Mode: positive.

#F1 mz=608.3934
strong (>30%): 86.099 125.002 [C2H6O4P+] 184.075
medium (5-30%): 185.078 608.393 [C30H59NO9P+ precursor]
weak (<5%): 85.031 87.102 98.986 104.109 143.012 605.422
Assignment: Tentatively the lipid PC 22:1;O (C30H58NO9P, [M+H]+). It comes off at 3.4 min.

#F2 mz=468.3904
strong (>30%): 89.061 283.178 [C12H27O7+]
medium (5-30%): 84.083 87.047 98.988 109.073 123.077 125.003 133.091 134.096 151.101 184.072 249.143 468.391 [C24H54NO7+ precursor]
Assignment: Best ion formula, uncertain: C24H54NO7+. It comes off at 3.4 min.

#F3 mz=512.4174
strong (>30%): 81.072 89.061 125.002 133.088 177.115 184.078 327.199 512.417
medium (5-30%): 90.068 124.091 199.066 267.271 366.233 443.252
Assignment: Best ion formula, uncertain: C26H58NO8+. It comes off at 3.4 min.

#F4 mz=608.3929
strong (>30%): 86.099 125.002 [C2H6O4P+] 184.075
medium (5-30%): 85.031 185.079 608.394 [C30H59NO9P+ precursor]
weak (<5%): 87.100 98.985 104.108 [C5H14NO+] 143.011 425.326 605.422
Assignment: Tentatively the lipid PC 22:1;O (C30H58NO9P, [M+H]+). It comes off at 3.5 min.

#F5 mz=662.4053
strong (>30%): 86.098 184.076
medium (5-30%): 125.001 [C2H6O4P+]
weak (<5%): 79.058 81.036 98.987 110.072 117.072 135.084 185.076 341.308 503.372 521.386 662.401 [C33H61NO10P+ precursor]
Assignment: Best ion formula, uncertain: C33H61NO10P+. It comes off at 3.5 min.

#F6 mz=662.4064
strong (>30%): 86.098 [C5H12N+] 184.075
medium (5-30%): 81.038 89.062 125.001 [C2H6O4P+] 185.078 662.407 [C33H61NO10P+ precursor]
weak (<5%): 81.071 [C6H9+] 98.985 107.051 133.087 [C6H13O3+] 237.114 521.383 659.508
Assignment: Best ion formula, uncertain: C33H61NO10P+. It comes off at 3.5 min.

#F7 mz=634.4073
strong (>30%): 86.098 [C5H12N+] 184.075
medium (5-30%): 125.001 [C2H6O4P+] 185.079 634.409 [C32H61NO9P+ precursor]
weak (<5%): 95.086 493.394
Assignment: Tentatively the lipid PC 24:2;O (C32H60NO9P, [M+H]+). This scan alone may not settle the call. It comes off at 3.5 min.

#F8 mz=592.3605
strong (>30%): 184.075
medium (5-30%): 81.072 83.050 [C5H7O+] 85.031 86.099 89.062 97.102 [C7H13+] 98.985 [H4O4P+] 125.004 153.055 [C8H9O3+] 185.078 310.310 [C20H40NO+] 451.359 452.346 [C23H51NO5P+]
Assignment: Tentatively the lipid PC 21:1;O2 (C29H56NO10P, [M+H-H2O]+). It comes off at 3.5 min.

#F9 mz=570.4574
strong (>30%): 89.061 [C4H9O2+] 133.090 371.226 [C16H35O9+] 570.456 [C29H64NO9+ precursor]
medium (5-30%): 86.098 87.047 134.092 177.114 [C8H17O4+] 184.077 221.138 [C10H21O5+] 327.202 [C14H31O8+] 372.231 426.327 487.355
Assignment: Best ion formula, uncertain: C29H64NO9+. This scan alone may not settle the call. It comes off at 3.5 min.

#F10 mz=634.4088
strong (>30%): 125.001 [C2H6O4P+] 184.075
medium (5-30%): 85.031 86.098 [C5H12N+] 87.101 143.015
weak (<5%): 80.052 83.088 101.064 107.051 185.083 451.340 491.370 634.406
Assignment: Tentatively the lipid PC 24:2;O (C32H60NO9P, [M+H]+). It comes off at 3.6 min.

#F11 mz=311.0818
strong (>30%): 92.051 [C6H6N+] 108.047 [C3H10NOS+] 110.061 [C6H8NO+] 125.059 [C7H9O2+] 156.078 311.083 [C12H15N4O4S+ precursor]
medium (5-30%): 83.054 124.030 154.060 [C6H8N3O2+] 155.074 156.011 [C6H6NO2S+] 173.067 [C5H9N4O3+] 207.189 246.104
Assignment: Tentatively Sulfadimethoxine, COc1cc(NS(=O)(=O)c2ccc(N)cc2)nc(OC)n1 (C12H14N4O4S, [M+H]+). Likely class: Benzene and substituted derivatives. It comes off at 3.6 min.
Ranked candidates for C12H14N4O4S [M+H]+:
- Sulfadimethoxine, COc1cc(NS(=O)(=O)c2ccc(N)cc2)nc(OC)n1: 54%
- Sulfadoxine, COc1ncnc(NS(=O)(=O)c2ccc(N)cc2)c1OC: 8%
- sulphamoprine, COc1cc(OC)nc(NS(=O)(=O)c2ccc(N)cc2)n1: 7%
- none of these: 31%

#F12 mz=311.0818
strong (>30%): 92.052 [C3H10NS+] 108.045 [C6H6NO+] 156.076 [C6H10N3O2+ (*Nc1cc(OC)nc(OC)n1)] 311.079 [C12H15N4O4S+ precursor]
medium (5-30%): 85.033 94.043 95.086 [C7H11+] 99.055 [C4H7N2O+] 110.034 [C4H4N3O+] 110.061 [C6H8NO+] 154.064 156.015 157.075 [C10H9N2+] 229.084
Assignment: Likely Sulfadimethoxine, COc1cc(NS(=O)(=O)c2ccc(N)cc2)nc(OC)n1 (C12H14N4O4S, [M+H]+). Likely class: Benzene and substituted derivatives. It comes off at 3.7 min.
Ranked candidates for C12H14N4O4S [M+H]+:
- Sulfadimethoxine, COc1cc(NS(=O)(=O)c2ccc(N)cc2)nc(OC)n1: 78%
- sulphamoprine, COc1cc(OC)nc(NS(=O)(=O)c2ccc(N)cc2)n1: 8%
- 4-amino-N-(2,5-dimethoxypyrimidin-4-yl)benzenesulfonamide, COc1ncc(OC)c(NS(=O)(=O)c2ccc(N)cc2)n1: 3%
- none of these: 11%

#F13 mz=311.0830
strong (>30%): 92.052 [C3H10NS+] 108.046 156.080 [C11H10N+] 311.080 [C12H15N4O4S+ precursor]
medium (5-30%): 80.052 82.031 89.075 118.066 [C8H8N+] 125.061 [C7H9O2+] 154.060 [C6H8N3O2+] 156.013 [C6H6NO2S+] 157.081 197.054 [C8H9N2O4+] 218.027 [C11H8NO2S+]
Assignment: Tentatively Sulfadimethoxine, COc1cc(NS(=O)(=O)c2ccc(N)cc2)nc(OC)n1 (C12H14N4O4S, [M+H]+). Likely class: Benzene and substituted derivatives. It comes off at 3.7 min.
Ranked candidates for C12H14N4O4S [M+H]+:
- Sulfadimethoxine, COc1cc(NS(=O)(=O)c2ccc(N)cc2)nc(OC)n1: 54%
- Sulfadoxine, COc1ncnc(NS(=O)(=O)c2ccc(N)cc2)c1OC: 8%
- sulphamoprine, COc1cc(OC)nc(NS(=O)(=O)c2ccc(N)cc2)n1: 7%
- none of these: 31%

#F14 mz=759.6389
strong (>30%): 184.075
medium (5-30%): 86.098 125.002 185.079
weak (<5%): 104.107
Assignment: Likely the lipid SM 38:1;O2 (C43H87N2O6P, [M+H]+). This scan alone may not settle the call. It comes off at 3.7 min.

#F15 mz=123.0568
strong (>30%): 80.051 [C5H6N+] 123.056 [C6H7N2O+ precursor]
medium (5-30%): 78.033 [C5H4N+] 79.031 [C4H3N2+] 83.062 96.055 106.030 [C6H4NO+]
Assignment: Likely Nicotinamide, NC(=O)c1cccnc1 (C6H6N2O, [M+H]+). This scan alone may not settle the call. It comes off at 3.9 min.
Ranked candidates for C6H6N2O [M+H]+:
- Nicotinamide, NC(=O)c1cccnc1: 70%
- Isonicotinamide, NC(=O)c1ccncc1: 4%
- none of these: 26%

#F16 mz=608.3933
strong (>30%): 86.099 184.074
medium (5-30%): 98.985 [H4O4P+] 125.002 185.075 608.391 [C30H59NO9P+ precursor]
weak (<5%): 81.072 86.033 91.056 95.089 108.060 115.078 307.152 599.274
Assignment: Tentatively the lipid PC 22:1;O (C30H58NO9P, [M+H]+). It comes off at 3.9 min.

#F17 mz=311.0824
strong (>30%): 92.050 [C6H6N+] 108.045 [C6H6NO+] 141.054 [C7H9O3+] 156.079 311.084 [C12H15N4O4S+ precursor]
medium (5-30%): 80.053 86.062 [C4H8NO+] 110.059 [C6H8NO+] 113.069 [C5H9N2O+] 154.062 155.071 [C8H11O3+] 156.018 158.081 173.132
Assignment: Tentatively Sulfadimethoxine, COc1cc(NS(=O)(=O)c2ccc(N)cc2)nc(OC)n1 (C12H14N4O4S, [M+H]+). Likely class: Benzene and substituted derivatives. It comes off at 4.2 min.
Ranked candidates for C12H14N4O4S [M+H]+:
- Sulfadimethoxine, COc1cc(NS(=O)(=O)c2ccc(N)cc2)nc(OC)n1: 53%
- Sulfadoxine, COc1ncnc(NS(=O)(=O)c2ccc(N)cc2)c1OC: 8%
- sulphamoprine, COc1cc(OC)nc(NS(=O)(=O)c2ccc(N)cc2)n1: 7%
- none of these: 32%

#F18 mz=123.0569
strong (>30%): 80.050 [C5H6N+] 96.047 123.056 [C6H7N2O+ precursor]
medium (5-30%): 83.061
Assignment: Tentatively Nicotinamide, NC(=O)c1cccnc1 (C6H6N2O, [M+H]+). This scan alone may not settle the call. It comes off at 4.5 min.
Ranked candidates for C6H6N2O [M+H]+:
- Nicotinamide, NC(=O)c1cccnc1: 54%
- Isonicotinamide, NC(=O)c1ccncc1: 3%
- none of these: 43%

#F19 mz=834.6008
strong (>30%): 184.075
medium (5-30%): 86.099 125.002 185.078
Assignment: Likely the lipid PC 40:6 (C48H84NO8P, [M+H]+). This scan alone may not settle the call. It comes off at 4.7 min.

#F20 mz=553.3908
strong (>30%): 313.182 314.183 553.392 [C30H58NaO5S+ precursor]
medium (5-30%): 81.035 [C5H5O+] 86.100 93.072 [C7H9+] 94.955 [C2NaOS+] 106.029 111.092 184.075 223.065 [C8H15O5S+] 264.196 414.300 550.633
Assignment: Best ion formula, uncertain: C30H58NaO5S+. This scan alone may not settle the call. It comes off at 5.6 min.
Ranked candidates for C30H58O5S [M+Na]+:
- Didodecyl 3,3'-sulphinylbispropionate, CCCCCCCCCCCCOC(=O)CC[S+]([O-])CCC(=O)OCCCCCCCCCCCC: 24%
- none of these: 76%

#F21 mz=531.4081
strong (>30%): 105.002 [C3H5O2S+]
medium (5-30%): 77.008 86.993 89.008 159.013 [C6H7O3S+] 192.981 292.203 531.410 [C30H59O5S+ precursor]
weak (<5%): 79.001 [CH3O4+] 83.085 [C6H11+] 123.015 291.196 345.217 429.160
Assignment: Likely formula C30H58O5S ([M+H]+, ion C30H59O5S+). This scan alone may not settle the call. It comes off at 5.6 min.
Ranked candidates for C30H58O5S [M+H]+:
- Didodecyl 3,3'-sulphinylbispropionate, CCCCCCCCCCCCOC(=O)CC[S+]([O-])CCC(=O)OCCCCCCCCCCCC: 17%
- CCCCCCCCCCCCOC(=O)CCSCC(O)C(=O)OCCCCCCCCCCCC: 4%
- none of these: 79%

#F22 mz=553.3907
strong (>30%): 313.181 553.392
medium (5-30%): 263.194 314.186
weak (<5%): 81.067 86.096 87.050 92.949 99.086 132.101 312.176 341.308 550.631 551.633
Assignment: Best ion formula, uncertain: C30H58NaO5S+. It comes off at 5.6 min.
Ranked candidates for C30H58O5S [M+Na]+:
- Didodecyl 3,3'-sulphinylbispropionate, CCCCCCCCCCCCOC(=O)CC[S+]([O-])CCC(=O)OCCCCCCCCCCCC: 37%
- none of these: 63%

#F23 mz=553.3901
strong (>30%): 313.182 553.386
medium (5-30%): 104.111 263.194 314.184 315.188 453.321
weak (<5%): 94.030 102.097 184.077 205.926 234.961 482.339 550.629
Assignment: Best ion formula, uncertain: C30H58NaO5S+. It comes off at 5.6 min.
Ranked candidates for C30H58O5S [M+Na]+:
- Didodecyl 3,3'-sulphinylbispropionate, CCCCCCCCCCCCOC(=O)CC[S+]([O-])CCC(=O)OCCCCCCCCCCCC: 37%
- none of these: 63%

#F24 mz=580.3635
strong (>30%): 86.099 184.075
medium (5-30%): 98.984 [H4O4P+] 113.021 125.002 580.366 [C28H55NO9P+ precursor]
weak (<5%): 104.111 125.133 [C9H17+] 167.054 [C5H11O6+] 185.078 218.268 281.295 323.306 507.859
Assignment: Likely formula C28H54NO9P ([M+H]+, ion C28H55NO9P+). This scan alone may not settle the call. It comes off at 5.9 min.

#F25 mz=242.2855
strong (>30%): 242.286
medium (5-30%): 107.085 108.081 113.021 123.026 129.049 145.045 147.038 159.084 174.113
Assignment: Best ion formula, uncertain: C16H36N+. This scan alone may not settle the call. It comes off at 6.4 min.

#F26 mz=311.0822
strong (>30%): 108.047 [C3H10NOS+] 156.080 [C11H10N+] 311.081 [C12H15N4O4S+ precursor]
medium (5-30%): 75.055 [C2H7N2O+] 92.051 110.036 [C4H4N3O+] 110.062 126.069 158.051 174.055 [C10H8NO2+] 236.033 245.100 259.211 268.299
Assignment: Tentatively Sulfadimethoxine, COc1cc(NS(=O)(=O)c2ccc(N)cc2)nc(OC)n1 (C12H14N4O4S, [M+H]+). Likely class: Benzene and substituted derivatives. It comes off at 6.4 min.
Ranked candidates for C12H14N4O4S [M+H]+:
- Sulfadimethoxine, COc1cc(NS(=O)(=O)c2ccc(N)cc2)nc(OC)n1: 56%
- Sulfadoxine, COc1ncnc(NS(=O)(=O)c2ccc(N)cc2)c1OC: 12%
- sulphamoprine, COc1cc(OC)nc(NS(=O)(=O)c2ccc(N)cc2)n1: 7%
- none of these: 25%

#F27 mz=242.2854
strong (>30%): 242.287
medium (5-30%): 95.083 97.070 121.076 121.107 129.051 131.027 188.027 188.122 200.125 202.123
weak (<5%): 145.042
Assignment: Ion formula C16H36N+; adduct and structure open. This scan alone may not settle the call. It comes off at 6.5 min.

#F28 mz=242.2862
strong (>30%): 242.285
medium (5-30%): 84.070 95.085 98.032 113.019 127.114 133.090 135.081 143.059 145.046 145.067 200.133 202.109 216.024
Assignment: Best ion formula, uncertain: C16H36N+. This scan alone may not settle the call. It comes off at 6.5 min.

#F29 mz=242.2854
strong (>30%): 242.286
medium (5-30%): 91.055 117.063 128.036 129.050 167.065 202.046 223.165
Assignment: Best ion formula, uncertain: C16H36N+. This scan alone may not settle the call. It comes off at 6.6 min.

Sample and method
Source: Mus musculus
Instrument: maXis
Study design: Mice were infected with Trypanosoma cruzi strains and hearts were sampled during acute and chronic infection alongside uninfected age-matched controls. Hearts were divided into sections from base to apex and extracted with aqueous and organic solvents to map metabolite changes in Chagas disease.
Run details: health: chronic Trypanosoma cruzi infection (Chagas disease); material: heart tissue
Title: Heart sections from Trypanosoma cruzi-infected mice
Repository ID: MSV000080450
